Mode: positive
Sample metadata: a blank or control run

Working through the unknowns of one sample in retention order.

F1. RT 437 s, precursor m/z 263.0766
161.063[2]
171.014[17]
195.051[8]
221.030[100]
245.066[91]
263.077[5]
Neutral losses: H2O to 245.066, C3H6 to 221.030. Candidate ion formulas, none certain: C10H15O8+, score 0.80; C11H11N4O4+, score 0.18. Top candidate: [M+H]+ of C10H14O8. If C10H15O8+: fragment formulas: 245.066 C10H13O7+, 221.030 C7H9O8+, 195.051 C6H11O7+, 171.014 C3H7O8+.

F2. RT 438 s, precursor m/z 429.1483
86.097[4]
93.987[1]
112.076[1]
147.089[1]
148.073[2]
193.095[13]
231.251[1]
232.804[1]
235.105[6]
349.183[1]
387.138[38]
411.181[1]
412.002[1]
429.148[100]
Neutral losses: C2H2O to 387.138. Low-mass fragments fit 86.097 C5H12N+. Candidate ion formulas, none certain: C16H26N2NaO10+, score 0.18.

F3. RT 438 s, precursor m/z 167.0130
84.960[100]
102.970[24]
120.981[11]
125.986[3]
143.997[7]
Likely inorganic or metal-containing ion. (p = 0.80)

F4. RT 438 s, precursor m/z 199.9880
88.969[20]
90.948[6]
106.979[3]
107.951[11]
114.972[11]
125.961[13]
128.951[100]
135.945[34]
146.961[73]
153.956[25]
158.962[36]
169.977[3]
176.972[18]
Likely inorganic or metal-containing ion. (p = 0.80)

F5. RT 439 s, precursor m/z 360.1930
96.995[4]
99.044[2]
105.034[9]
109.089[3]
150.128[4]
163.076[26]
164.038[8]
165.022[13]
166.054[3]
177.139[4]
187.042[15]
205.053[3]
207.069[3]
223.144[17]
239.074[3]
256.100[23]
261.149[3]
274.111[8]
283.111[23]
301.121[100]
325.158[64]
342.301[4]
Neutral losses: H2O + NH3 to 325.158, C3H9N to 301.121. Candidate ion formulas, none certain: C17H31NO5P+, score 0.43.

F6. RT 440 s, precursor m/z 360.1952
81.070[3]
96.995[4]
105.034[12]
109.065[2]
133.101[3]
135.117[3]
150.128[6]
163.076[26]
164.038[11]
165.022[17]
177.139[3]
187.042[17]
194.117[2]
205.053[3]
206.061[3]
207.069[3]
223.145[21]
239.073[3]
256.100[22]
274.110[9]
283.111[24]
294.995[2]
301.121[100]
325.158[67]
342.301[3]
Neutral losses: H2O + NH3 to 325.158, C3H9N to 301.121. Low-mass fragments fit 150.128 C10H16N+. Candidate ion formulas, none certain: C16H30N3O4S+, score 0.11.

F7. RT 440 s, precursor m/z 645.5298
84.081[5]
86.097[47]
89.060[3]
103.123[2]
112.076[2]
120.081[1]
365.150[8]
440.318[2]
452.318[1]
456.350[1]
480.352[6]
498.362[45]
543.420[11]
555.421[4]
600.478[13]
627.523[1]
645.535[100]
Low-mass fragments fit 89.060 C4H9O2+, 86.097 C5H12N+, 84.081 C5H10N+. Often a marker: 86.097 (leucine or isoleucine immonium); isomers are possible.

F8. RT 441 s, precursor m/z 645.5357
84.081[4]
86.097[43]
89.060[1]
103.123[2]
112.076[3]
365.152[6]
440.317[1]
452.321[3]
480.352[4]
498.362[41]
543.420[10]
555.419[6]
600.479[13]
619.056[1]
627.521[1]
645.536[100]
Neutral losses: C2H7N to 600.479. Low-mass fragments fit 86.097 C5H12N+, 84.081 C5H10N+. Often a marker: 86.097 (leucine or isoleucine immonium); isomers are possible.
